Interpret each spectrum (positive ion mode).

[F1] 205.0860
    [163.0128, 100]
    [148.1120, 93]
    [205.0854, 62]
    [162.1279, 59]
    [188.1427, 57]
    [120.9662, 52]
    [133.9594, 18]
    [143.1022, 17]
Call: No annotation. Observed at 87.1 min.

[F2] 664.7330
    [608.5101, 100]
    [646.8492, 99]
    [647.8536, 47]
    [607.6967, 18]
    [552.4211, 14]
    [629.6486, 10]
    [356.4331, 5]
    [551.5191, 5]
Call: Reads as inorganic or metal-containing ion. This scan alone may not settle the call. Observed at 87.1 min.

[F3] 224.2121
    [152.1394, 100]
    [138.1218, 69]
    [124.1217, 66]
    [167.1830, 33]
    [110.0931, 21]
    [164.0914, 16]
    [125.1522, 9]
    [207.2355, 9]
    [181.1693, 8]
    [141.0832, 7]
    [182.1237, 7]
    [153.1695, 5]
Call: The ion is C13H26N3+. This scan alone may not settle the call. Some main peaks are unassigned, so the spectrum may be mixed. Observed at 87.1 min.

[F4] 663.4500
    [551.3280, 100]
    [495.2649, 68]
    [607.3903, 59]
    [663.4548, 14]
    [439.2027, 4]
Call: [M+H]+ of C42H63O4P, probably Tris(2,4-di-tert-butylphenyl)phosphate, CC(C)(C)c1ccc(OP(=O)(Oc2ccc(C(C)(C)C)cc2C(C)(C)C)Oc2ccc(C(C)(C)C)cc2C(C)(C)C)c(C(C)(C)C)c1. Class: Organic phosphoric acids and derivatives. Observed at 87.1 min.
Assigned peaks: 439.2027 C26H32O4P+; 495.2649 C30H40O4P+ loss of C12H24; 551.3280 C34H48O4P+ loss of C8H16; 607.3903 C38H56O4P+ loss of C4H8; 663.4548 C42H64O4P+ precursor
Ranked candidates for C42H63O4P [M+H]+: Tris(2,4-di-tert-butylphenyl)phosphate, CC(C)(C)c1ccc(OP(=O)(Oc2ccc(C(C)(C)C)cc2C(C)(C)C)Oc2ccc(C(C)(C)C)cc2C(C)(C)C)c(C(C)(C)C)c1 0.80; tris(3,5-ditert-butylphenyl) phosphate, CC(C)(C)c1cc(OP(=O)(Oc2cc(C(C)(C)C)cc(C(C)(C)C)c2)Oc2cc(C(C)(C)C)cc(C(C)(C)C)c2)cc(C(C)(C)C)c1 0.04; none of these 0.16

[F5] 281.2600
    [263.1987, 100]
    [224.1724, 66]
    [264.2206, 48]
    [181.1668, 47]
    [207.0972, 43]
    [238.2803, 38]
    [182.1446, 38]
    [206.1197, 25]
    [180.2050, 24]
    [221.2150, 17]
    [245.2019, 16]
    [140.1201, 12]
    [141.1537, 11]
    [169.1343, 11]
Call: Tentative composition C17H33N2O+. This scan alone may not settle the call. Some main peaks are unassigned, so the spectrum may be mixed. Observed at 87.2 min.

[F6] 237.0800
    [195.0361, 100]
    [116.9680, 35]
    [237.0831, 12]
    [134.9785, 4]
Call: Reads as calcium adduct ion (CaC8H21O3S+). Observed at 87.2 min.

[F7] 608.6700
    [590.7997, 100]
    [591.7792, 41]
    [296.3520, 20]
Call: Tentative composition C41H86NO+. Observed at 87.2 min.

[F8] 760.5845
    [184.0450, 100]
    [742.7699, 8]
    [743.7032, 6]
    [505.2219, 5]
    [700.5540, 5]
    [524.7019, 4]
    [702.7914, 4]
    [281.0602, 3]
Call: The ion is C42H83NO8P+. This scan alone may not settle the call. Observed at 87.2 min.

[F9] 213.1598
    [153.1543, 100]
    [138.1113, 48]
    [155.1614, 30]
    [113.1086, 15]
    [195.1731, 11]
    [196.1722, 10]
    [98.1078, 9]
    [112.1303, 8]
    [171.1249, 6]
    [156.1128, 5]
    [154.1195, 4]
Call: The ion is C11H21N2O2+. This scan alone may not settle the call. Some main peaks are unassigned, so the spectrum may be mixed. Observed at 87.3 min.

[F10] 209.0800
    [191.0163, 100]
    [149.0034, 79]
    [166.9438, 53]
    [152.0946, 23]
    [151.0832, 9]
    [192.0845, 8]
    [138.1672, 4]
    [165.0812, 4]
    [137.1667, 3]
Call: Tentative composition C11H13O4+. This scan alone may not settle the call. Some main peaks are unassigned, so the spectrum may be mixed. Observed at 87.3 min.

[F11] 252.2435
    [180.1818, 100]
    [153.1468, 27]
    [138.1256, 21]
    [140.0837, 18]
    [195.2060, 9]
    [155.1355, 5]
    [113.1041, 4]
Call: The ion is C15H30N3+. This scan alone may not settle the call. Some main peaks are unassigned, so the spectrum may be mixed. Observed at 87.4 min.

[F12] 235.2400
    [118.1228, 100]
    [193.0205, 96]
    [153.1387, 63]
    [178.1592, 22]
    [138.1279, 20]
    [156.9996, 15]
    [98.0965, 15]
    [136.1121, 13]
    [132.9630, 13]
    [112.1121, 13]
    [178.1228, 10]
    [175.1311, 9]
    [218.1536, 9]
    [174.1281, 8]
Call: Possibly a dimer of the ion at 118.1228. Fragments with one fitting formula: 118.1228 C6H16NO+. Observed at 87.4 min.

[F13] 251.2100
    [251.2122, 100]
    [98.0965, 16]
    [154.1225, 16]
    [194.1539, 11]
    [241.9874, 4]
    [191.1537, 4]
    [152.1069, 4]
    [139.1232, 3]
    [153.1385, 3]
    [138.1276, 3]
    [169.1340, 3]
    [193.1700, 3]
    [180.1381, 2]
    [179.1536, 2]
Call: Candidate ion formulas, none certain: C15H27N2O+ (score 0.82, explains 84%). Top candidate: [M+H]+ of C15H26N2O. If C15H27N2O+: fragment formulas: 194.1539 C12H20NO+, 193.1700 C12H21N2+, 191.1537 C12H19N2+, 180.1381 C11H18NO+, 179.1536 C11H19N2+, 169.1340 C9H17N2O+, 154.1225 C9H16NO+, 153.1385 C9H17N2+, 152.1069 C9H14NO+, 139.1232 C8H15N2+, 138.1276 C9H16N+, 98.0965 C6H12N+. Observed at 87.4 min.

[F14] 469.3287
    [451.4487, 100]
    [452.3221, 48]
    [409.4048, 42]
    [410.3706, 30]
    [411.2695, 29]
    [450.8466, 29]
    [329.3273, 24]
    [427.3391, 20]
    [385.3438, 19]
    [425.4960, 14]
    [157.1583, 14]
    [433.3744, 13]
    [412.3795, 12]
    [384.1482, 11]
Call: Tentative composition C28H46NaO4+. This scan alone may not settle the call. Observed at 87.5 min.

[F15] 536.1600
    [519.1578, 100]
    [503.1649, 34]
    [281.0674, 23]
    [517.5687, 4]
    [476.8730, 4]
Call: Candidate ion formulas, none certain: C21H30NO15+ (score 0.23, explains 76%). Observed at 87.6 min.

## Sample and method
Source: Homo sapiens
MS platform: LTQ Orbitrap Velos
Treatment: mock infection
Time: 0 h
Method: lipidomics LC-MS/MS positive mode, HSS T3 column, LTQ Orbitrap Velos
Material: primary human airway epithelial cells
Study: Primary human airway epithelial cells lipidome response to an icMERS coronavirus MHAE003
